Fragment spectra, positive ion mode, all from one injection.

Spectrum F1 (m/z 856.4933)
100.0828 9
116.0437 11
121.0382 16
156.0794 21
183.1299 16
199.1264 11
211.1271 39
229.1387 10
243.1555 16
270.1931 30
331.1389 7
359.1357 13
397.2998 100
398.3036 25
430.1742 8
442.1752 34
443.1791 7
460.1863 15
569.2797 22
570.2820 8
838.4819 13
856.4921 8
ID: Losses from the precursor: H2O to 838.4819. Retention time: 3.0 min.

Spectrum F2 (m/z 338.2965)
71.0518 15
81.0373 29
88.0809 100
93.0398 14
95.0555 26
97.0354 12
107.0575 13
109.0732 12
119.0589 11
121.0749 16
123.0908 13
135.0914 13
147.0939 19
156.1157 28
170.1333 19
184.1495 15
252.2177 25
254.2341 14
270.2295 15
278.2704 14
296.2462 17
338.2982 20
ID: Small ions: 135.0914 C8H11N2+. Retention time: 3.2 min.

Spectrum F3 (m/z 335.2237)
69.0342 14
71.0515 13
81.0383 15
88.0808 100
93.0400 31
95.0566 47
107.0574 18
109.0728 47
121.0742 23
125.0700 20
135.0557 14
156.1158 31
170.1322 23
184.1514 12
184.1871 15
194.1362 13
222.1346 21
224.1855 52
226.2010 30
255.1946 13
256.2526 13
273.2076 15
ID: No confident match or formula. Retention time: 3.3 min.

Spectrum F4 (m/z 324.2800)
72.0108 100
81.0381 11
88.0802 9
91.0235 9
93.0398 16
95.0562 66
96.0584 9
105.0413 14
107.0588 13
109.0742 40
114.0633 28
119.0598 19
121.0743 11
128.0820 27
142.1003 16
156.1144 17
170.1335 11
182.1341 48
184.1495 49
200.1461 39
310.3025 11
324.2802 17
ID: Small ions: 119.0598 C7H7N2+. Retention time: 3.4 min.

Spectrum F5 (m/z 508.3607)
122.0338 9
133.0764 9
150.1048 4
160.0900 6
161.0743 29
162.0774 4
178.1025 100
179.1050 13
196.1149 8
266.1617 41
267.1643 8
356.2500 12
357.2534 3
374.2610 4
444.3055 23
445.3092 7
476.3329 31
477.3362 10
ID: Losses from the precursor: CH4O to 476.3329. Small ions: 133.0764 C8H9N2+. Retention time: 3.4 min.

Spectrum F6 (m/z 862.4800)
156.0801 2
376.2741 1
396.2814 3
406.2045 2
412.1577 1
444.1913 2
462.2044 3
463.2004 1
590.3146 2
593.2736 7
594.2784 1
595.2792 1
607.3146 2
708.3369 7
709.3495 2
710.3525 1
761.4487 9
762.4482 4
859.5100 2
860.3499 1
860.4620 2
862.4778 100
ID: Tentative composition C45H69N5NaO8S+. This scan alone may not settle the call. Estimated probability 0.61. Retention time: 3.6 min.
Fragment ions: m/z 862.4778 C45H69N5NaO8S+ (precursor) | m/z 396.2814 C16H38N5O6+ | m/z 156.0801 C11H10N+

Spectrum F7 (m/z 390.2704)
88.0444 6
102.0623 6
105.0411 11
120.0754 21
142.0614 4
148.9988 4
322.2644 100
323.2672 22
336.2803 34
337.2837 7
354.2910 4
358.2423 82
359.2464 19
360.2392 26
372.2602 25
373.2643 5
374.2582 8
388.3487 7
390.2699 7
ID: Losses from the precursor: H2O to 372.2602, CH4O to 358.2423. Retention time: 3.6 min.

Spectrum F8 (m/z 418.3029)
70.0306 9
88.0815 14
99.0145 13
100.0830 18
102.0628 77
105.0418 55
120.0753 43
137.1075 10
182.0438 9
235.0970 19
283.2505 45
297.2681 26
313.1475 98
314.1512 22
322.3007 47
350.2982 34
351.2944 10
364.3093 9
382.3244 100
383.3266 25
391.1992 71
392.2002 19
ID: Losses from the precursor: HCl to 382.3244. Small ions: 137.1075 C8H13N2+. Retention time: 3.6 min.

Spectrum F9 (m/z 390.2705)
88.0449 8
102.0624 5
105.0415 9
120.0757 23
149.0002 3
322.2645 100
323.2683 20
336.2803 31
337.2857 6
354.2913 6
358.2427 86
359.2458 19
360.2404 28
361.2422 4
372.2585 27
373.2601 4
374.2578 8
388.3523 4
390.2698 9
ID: Losses from the precursor: H2O to 372.2585, CH4O to 358.2427. Retention time: 3.6 min.

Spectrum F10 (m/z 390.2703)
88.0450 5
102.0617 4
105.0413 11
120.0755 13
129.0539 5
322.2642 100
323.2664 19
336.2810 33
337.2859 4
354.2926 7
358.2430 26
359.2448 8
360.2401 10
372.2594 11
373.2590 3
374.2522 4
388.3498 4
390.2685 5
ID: Losses from the precursor: H2O to 372.2594, CH4O to 358.2430. Retention time: 3.7 min.

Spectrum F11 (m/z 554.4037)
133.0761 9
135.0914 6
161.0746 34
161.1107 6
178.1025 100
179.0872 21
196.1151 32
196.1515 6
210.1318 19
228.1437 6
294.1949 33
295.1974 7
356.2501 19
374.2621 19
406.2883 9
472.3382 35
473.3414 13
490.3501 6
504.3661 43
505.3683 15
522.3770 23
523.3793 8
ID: Losses from the precursor: CH4O to 522.3770. Small ions: 135.0914 C8H11N2+, 133.0761 C8H9N2+. Retention time: 3.7 min.

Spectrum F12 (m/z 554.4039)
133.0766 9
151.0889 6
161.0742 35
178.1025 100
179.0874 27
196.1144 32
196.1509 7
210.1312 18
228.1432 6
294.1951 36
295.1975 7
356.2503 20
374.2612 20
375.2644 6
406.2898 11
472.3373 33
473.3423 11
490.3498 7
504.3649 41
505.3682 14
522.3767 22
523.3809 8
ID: Losses from the precursor: CH4O to 522.3767. Small ions: 133.0766 C8H9N2+. Retention time: 3.7 min.

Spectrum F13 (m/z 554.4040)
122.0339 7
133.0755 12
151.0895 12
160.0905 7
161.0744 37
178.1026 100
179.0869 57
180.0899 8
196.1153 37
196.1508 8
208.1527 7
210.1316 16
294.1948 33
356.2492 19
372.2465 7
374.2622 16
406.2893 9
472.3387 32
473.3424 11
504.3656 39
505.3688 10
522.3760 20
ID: Losses from the precursor: CH4O to 522.3760. Small ions: 133.0755 C8H9N2+. Retention time: 3.8 min.

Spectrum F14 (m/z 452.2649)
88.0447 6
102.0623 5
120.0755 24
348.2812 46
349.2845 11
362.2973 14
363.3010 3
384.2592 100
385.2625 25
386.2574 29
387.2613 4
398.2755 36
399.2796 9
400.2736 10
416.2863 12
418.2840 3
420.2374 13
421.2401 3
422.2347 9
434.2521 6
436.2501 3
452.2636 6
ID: Losses from the precursor: CH4O to 420.2374, HCl to 416.2863. Retention time: 3.9 min.

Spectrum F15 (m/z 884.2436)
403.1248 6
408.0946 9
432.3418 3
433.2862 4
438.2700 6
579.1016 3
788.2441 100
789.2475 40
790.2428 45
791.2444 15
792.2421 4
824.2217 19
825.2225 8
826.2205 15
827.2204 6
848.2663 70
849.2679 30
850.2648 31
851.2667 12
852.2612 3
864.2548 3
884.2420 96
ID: Losses from the precursor: HCl to 848.2663, C2H4O2 to 824.2217. Retention time: 3.9 min.

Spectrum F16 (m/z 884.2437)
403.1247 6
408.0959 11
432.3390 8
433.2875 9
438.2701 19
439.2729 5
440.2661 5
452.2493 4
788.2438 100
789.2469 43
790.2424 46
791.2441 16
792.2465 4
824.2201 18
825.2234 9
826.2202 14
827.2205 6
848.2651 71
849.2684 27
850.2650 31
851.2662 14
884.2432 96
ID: Losses from the precursor: HCl to 848.2651, C2H4O2 to 824.2201. Retention time: 4.0 min.

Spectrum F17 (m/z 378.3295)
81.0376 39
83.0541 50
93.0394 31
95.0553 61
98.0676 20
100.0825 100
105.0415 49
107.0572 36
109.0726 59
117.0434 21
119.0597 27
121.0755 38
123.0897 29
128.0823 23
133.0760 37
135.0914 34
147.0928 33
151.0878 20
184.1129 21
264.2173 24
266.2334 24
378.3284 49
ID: Small ions: 135.0914 C8H11N2+, 133.0760 C8H9N2+, 121.0755 C7H9N2+. Retention time: 4.1 min.

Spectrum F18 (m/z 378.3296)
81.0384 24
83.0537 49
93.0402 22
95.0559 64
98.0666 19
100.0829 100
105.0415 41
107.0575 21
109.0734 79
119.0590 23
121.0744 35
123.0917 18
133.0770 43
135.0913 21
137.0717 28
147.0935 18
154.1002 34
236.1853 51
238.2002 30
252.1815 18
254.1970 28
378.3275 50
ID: Small ions: 135.0913 C8H11N2+, 123.0917 C7H11N2+. Retention time: 4.1 min.

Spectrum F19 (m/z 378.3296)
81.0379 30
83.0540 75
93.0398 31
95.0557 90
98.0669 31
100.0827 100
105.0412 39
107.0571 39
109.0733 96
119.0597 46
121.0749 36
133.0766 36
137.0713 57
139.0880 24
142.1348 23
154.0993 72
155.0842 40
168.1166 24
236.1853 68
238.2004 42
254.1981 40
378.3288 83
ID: Small ions: 137.0713 C7H9N2O+, 133.0766 C8H9N2+. Retention time: 4.2 min.

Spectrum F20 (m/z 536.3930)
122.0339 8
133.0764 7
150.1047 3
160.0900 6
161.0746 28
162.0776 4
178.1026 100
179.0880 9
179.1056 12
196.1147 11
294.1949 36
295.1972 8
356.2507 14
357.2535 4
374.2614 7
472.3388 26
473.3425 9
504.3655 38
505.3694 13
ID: Losses from the precursor: CH4O to 504.3655. Small ions: 133.0764 C8H9N2+. Retention time: 4.2 min.

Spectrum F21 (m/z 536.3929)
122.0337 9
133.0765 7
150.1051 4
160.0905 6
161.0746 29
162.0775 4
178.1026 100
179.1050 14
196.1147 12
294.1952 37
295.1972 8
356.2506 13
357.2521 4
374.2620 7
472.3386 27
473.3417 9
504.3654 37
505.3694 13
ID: Losses from the precursor: CH4O to 504.3654. Small ions: 133.0765 C8H9N2+. Retention time: 4.2 min.

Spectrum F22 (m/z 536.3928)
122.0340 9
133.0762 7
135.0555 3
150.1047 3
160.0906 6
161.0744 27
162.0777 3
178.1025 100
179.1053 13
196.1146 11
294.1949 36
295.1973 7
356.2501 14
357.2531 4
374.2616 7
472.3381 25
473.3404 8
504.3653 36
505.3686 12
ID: Losses from the precursor: CH4O to 504.3653. Small ions: 133.0762 C8H9N2+. Retention time: 4.3 min.

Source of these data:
Organism: Moorena bouillonii
Instrument: impact HD
Material: cyanobacterial biomass
Shrimp association: shrimp
Latitude and longitude as deposited: 13.32 N, 144.65 E
Extract: dichloromethane-methanol (2:1)
Setting: Guam
Dataset: Moorena bouillonii extracts
